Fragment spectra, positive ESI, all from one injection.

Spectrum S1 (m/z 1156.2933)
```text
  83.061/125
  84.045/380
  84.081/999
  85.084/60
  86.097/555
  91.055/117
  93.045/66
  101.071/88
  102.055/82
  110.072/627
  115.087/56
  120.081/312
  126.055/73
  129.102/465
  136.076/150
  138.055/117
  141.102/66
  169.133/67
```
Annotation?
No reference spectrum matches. No formula scored well. Low-mass fragments fit 120.081 C8H10N+, 115.087 C5H11N2O+, 110.072 C5H8N3+, 102.055 C4H8NO2+, 101.071 C4H9N2O+, 93.045 C5H5N2+, 91.055 C7H7+, 86.097 C5H12N+, 84.081 C5H10N+, 84.045 C4H6NO+, 83.061 C4H7N2+. RT = 6.1 min

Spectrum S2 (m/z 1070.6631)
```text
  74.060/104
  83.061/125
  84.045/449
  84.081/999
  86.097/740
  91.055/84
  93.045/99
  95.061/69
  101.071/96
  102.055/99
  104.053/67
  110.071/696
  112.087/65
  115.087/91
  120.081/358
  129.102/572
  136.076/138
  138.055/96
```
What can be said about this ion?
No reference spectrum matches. No formula scored well. Low-mass fragments fit 120.081 C8H10N+, 115.087 C5H11N2O+, 112.087 C5H10N3+, 110.071 C5H8N3+, 102.055 C4H8NO2+, 101.071 C4H9N2O+, 95.061 C5H7N2+, 93.045 C5H5N2+, 91.055 C7H7+, 86.097 C5H12N+, 84.081 C5H10N+, 84.045 C4H6NO+, 83.061 C4H7N2+, 74.060 C3H8NO+. RT = 6.1 min

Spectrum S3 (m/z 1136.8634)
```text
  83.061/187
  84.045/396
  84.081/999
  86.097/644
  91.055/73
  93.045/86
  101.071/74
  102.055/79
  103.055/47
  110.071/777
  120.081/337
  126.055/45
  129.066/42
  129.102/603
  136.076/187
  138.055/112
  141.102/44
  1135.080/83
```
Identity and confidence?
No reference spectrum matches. No formula scored well. Low-mass fragments fit 136.076 C8H10NO+, 120.081 C8H10N+, 110.071 C5H8N3+, 102.055 C4H8NO2+, 101.071 C4H9N2O+, 93.045 C5H5N2+, 91.055 C7H7+, 86.097 C5H12N+, 84.081 C5H10N+, 84.045 C4H6NO+, 83.061 C4H7N2+. RT = 6.1 min

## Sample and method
Source: Mus musculus
MS platform: Q Exactive
Method: C8 column, positive mode, Q Exactive
Extract: methanol-water (1:1)
Material: heart slices
Latitude and longitude as deposited: 35.19 N, 97.44 W
Project: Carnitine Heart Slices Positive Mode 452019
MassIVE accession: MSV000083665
